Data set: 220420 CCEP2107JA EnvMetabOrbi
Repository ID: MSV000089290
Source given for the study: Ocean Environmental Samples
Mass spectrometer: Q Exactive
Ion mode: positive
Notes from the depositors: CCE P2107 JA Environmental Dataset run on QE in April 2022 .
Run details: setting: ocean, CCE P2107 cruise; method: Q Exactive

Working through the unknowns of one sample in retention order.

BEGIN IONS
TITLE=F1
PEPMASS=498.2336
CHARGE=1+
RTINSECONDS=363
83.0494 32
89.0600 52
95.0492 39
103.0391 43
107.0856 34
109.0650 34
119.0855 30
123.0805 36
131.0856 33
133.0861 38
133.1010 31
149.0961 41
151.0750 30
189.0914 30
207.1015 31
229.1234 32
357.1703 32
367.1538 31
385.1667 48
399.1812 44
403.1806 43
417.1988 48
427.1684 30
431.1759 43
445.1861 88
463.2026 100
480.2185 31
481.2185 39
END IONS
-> Peaks explained: 445.1861 C24H29O8+, 399.1812 C23H27O6+, 103.0391 C4H7O3+, 89.0600 C4H9O2+. Composition C24H36NO10+; not identified further.

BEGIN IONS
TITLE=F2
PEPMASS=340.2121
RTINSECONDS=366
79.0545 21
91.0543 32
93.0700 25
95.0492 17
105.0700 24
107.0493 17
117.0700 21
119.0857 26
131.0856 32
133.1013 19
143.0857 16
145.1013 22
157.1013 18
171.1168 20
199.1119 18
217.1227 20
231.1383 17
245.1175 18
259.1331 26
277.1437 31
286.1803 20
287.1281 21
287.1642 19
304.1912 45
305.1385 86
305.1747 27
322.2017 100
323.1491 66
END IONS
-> Main product ions: 322.2017 C18H28NO4+, 305.1747 C18H25O4+, 304.1912 C18H26NO3+, 277.1437 C16H21O4+, 119.0857 C9H11+, 91.0543 C7H7+. Best ion formula, uncertain: C18H30NO5+.

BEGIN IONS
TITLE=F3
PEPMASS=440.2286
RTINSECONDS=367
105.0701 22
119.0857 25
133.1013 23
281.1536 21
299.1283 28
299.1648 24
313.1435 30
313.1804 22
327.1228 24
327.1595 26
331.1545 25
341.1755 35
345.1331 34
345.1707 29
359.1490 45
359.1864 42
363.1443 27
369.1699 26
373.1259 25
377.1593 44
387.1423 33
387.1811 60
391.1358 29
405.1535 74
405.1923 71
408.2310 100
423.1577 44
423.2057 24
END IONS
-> Fragments: 405.1923 C22H29O7+, 387.1811 C22H27O6+, 377.1593 C20H25O7+, 359.1490 C20H23O6+. Likely formula C22H30O8 ([M+NH4]+, ion C22H34NO8+).

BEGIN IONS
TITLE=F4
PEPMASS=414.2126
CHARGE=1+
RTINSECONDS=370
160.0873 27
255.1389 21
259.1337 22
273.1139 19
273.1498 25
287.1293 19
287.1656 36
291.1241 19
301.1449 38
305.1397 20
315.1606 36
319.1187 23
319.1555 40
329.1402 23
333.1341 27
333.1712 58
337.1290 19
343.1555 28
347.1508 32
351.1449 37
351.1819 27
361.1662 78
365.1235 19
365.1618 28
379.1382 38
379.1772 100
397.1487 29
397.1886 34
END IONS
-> Main product ions: 351.1449 C18H23O7+, 333.1341 C18H21O6+, 319.1187 C17H19O6+, 305.1397 C17H21O5+, 273.1498 C17H21O3+, 255.1389 C17H19O2+. Likely formula C20H28O8 ([M+NH4]+, ion C20H32NO8+).

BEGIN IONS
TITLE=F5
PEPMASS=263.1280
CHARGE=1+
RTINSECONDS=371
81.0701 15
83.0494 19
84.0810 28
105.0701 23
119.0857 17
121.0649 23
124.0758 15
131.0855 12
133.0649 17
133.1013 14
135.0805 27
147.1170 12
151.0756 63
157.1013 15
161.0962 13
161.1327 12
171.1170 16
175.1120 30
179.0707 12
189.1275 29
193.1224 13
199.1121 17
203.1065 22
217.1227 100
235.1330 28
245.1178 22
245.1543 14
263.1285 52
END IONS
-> Precursor loses H2O to 245.1178, CO to 235.1330, CH2O2 to 217.1227, C2H2O3 to 189.1275. By mass alone: 171.1170 C13H15+, 151.0756 C9H11O2+, 135.0805 C9H11O+, 121.0649 C8H9O+, 119.0857 C9H11+, 105.0701 C8H9+, 84.0810 C5H10N+, 83.0494 C5H7O+.

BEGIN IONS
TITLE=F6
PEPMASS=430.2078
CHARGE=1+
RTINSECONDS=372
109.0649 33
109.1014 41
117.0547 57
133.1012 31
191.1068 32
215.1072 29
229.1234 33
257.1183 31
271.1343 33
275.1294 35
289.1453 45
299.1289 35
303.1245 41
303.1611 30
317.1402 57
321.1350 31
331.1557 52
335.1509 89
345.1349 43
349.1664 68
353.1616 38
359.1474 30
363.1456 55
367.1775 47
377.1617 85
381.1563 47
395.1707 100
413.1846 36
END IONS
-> Main product ions: 395.1707 C20H27O8+, 299.1289 C18H19O4+, 229.1234 C15H17O2+, 117.0547 C5H9O3+, 109.1014 C8H13+, 109.0649 C7H9O+. Likely formula C20H28O9 ([M+NH4]+, ion C20H32NO9+).

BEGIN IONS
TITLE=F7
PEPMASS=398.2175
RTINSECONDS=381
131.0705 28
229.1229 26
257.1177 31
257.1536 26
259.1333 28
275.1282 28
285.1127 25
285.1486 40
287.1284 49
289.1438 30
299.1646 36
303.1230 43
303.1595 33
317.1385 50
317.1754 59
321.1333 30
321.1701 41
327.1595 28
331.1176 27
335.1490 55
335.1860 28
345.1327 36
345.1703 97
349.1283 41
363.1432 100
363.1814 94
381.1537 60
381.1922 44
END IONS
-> Main product ions: 363.1814 C20H27O6+, 345.1703 C20H25O5+, 335.1490 C18H23O6+, 317.1754 C19H25O4+, 317.1385 C18H21O5+, 287.1284 C17H19O4+. Likely formula C20H28O7 ([M+NH4]+, ion C20H32NO7+).

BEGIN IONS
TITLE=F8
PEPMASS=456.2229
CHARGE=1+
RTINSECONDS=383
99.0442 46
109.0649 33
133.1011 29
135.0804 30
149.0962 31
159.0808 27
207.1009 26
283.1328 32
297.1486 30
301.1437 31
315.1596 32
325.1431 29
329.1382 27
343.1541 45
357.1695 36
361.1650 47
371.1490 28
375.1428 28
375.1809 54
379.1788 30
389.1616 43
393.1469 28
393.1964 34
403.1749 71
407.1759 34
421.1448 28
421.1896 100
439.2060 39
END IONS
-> Fragment formulas: 403.1749 C22H27O7+, 375.1809 C21H27O6+. Likely formula C22H30O9 ([M+NH4]+, ion C22H34NO9+).

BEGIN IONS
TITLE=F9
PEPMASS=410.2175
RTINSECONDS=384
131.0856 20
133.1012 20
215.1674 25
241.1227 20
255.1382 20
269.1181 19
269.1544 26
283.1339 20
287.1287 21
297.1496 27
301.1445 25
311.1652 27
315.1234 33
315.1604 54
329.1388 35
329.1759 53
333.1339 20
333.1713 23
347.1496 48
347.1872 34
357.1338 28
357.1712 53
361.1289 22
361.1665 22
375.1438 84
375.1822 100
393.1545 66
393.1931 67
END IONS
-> Main product ions: 357.1712 C21H25O5+, 347.1496 C19H23O6+, 329.1759 C20H25O4+, 329.1388 C19H21O5+, 315.1604 C19H23O4+, 315.1234 C18H19O5+. Composition C21H32NO7+; not identified further.

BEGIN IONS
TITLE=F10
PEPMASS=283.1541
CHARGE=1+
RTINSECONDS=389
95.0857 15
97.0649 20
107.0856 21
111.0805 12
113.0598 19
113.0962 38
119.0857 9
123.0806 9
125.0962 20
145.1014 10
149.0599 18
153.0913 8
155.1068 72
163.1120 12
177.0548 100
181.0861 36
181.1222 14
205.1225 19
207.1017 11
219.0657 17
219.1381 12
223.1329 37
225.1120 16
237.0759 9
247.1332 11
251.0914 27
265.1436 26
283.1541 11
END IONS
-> Peaks explained: 223.1329 C13H19O3+, 155.1068 C9H15O2+, 113.0962 C7H13O+. Likely formula C15H22O5 ([M+H]+, ion C15H23O5+).

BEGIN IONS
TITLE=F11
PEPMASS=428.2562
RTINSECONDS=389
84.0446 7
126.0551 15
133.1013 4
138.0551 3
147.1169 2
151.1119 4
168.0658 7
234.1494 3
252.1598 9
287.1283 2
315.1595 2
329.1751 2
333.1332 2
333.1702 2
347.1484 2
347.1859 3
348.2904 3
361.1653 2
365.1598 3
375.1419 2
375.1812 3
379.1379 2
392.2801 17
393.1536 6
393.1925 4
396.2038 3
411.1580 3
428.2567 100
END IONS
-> Precursor loses HCl to 392.2801, HPO3 to 348.2904. By mass alone: 168.0658 C8H10NO3+, 151.1119 C10H15O+, 147.1169 C11H15+, 138.0551 C7H8NO2+, 126.0551 C6H8NO2+, 84.0446 C4H6NO+.

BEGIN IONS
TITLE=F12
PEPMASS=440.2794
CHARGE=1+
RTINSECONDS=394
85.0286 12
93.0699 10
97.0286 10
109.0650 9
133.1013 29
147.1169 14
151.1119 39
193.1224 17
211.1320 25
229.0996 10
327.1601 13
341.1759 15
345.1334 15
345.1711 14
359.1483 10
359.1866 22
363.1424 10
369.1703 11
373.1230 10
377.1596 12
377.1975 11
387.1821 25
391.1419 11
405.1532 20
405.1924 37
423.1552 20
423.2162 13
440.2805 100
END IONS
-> By mass alone: 151.1119 C10H15O+, 147.1169 C11H15+, 109.0650 C7H9O+, 97.0286 C5H5O2+, 93.0699 C7H9+, 85.0286 C4H5O2+.

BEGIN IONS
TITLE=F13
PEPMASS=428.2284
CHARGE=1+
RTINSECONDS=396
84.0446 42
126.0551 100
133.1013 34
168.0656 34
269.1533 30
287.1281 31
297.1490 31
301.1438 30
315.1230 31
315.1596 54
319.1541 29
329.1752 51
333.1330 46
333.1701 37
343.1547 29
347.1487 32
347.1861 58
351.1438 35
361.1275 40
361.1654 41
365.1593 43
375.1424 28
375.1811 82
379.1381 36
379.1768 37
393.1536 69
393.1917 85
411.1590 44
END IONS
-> Fragments: 393.1917 C21H29O7+, 375.1811 C21H27O6+. Best ion formula, uncertain: C21H34NO8+.

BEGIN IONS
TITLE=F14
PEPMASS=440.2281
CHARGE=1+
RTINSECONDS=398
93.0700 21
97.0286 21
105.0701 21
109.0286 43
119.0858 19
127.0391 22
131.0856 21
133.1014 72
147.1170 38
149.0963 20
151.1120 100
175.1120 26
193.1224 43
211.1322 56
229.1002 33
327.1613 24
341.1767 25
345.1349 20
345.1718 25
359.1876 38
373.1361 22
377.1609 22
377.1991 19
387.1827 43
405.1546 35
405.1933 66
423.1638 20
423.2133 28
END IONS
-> Likely formula C22H30O8 ([M+NH4]+, ion C22H34NO8+).

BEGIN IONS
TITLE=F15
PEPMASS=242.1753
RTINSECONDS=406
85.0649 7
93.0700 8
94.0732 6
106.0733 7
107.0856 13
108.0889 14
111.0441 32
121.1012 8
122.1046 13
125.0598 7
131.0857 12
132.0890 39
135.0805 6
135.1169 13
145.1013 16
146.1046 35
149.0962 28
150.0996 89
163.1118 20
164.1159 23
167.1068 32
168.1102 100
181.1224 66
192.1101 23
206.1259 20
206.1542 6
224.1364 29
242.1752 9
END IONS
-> Composition C13H24NO3+; not identified further. This scan alone may not settle the call. Much of the strong signal is not assigned to this ion.

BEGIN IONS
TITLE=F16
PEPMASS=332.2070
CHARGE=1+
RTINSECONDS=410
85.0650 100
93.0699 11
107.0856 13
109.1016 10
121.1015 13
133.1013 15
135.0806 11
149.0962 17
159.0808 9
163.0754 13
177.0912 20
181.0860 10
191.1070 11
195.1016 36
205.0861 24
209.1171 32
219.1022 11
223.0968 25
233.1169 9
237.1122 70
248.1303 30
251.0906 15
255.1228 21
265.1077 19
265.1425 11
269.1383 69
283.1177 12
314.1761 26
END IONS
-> Assigned ions: 269.1383 C14H21O5+, 255.1228 C13H19O5+, 237.1122 C13H17O4+, 85.0650 C5H9O+. Likely formula C16H26O6 ([M+NH4]+, ion C16H30NO6+).

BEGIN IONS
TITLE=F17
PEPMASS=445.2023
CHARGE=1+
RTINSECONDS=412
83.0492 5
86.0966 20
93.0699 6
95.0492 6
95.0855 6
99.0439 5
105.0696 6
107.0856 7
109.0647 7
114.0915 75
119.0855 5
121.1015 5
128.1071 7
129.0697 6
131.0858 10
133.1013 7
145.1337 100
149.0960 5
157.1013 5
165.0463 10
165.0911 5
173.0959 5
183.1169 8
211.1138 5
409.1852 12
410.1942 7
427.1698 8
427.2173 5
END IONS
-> By mass alone: 145.1337 C7H17N2O+, 128.1071 C7H14NO+, 114.0915 C6H12NO+, 109.0647 C7H9O+, 107.0856 C8H11+, 105.0696 C8H9+, 95.0855 C7H11+, 86.0966 C5H12N+.

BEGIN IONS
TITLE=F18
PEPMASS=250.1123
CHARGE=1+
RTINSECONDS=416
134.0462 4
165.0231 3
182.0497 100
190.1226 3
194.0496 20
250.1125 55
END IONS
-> Peaks explained: 194.0496 C7H8N5S+, 182.0497 C6H8N5S+, 134.0462 C5H4N5+. Likely N-(3-methylbut-2-enyl)-2-methylsulfanyl-7H-purin-6-amine, CSc1nc(NCC=C(C)C)c2[nH]cnc2n1 (C11H15N5S, [M+H]+). Class: Imidazopyrimidines.
Candidates for C11H15N5S [M+H]+, with the chance of each: N-(3-methylbut-2-enyl)-2-methylsulfanyl-7H-purin-6-amine, CSc1nc(NCC=C(C)C)c2[nH]cnc2n1 76%; none of these 24%

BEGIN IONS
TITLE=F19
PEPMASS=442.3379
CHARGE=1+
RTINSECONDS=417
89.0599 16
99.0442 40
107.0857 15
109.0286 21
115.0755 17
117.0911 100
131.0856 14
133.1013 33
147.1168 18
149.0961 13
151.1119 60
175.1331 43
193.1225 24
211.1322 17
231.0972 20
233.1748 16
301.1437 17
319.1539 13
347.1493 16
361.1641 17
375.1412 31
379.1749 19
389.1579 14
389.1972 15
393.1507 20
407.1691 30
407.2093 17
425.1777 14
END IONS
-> Main product ions: 151.1119 C10H15O+, 117.0911 C6H13O2+. [M+NH4]+ of C21H44O8; probably PPG (7), CC(O)COC(C)COC(C)COC(C)COC(C)COC(C)COC(C)CO or a near isomer.
Candidates for C21H44O8 [M+NH4]+, with the chance of each: PPG (7), CC(O)COC(C)COC(C)COC(C)COC(C)COC(C)COC(C)CO 43%; none of these 57%
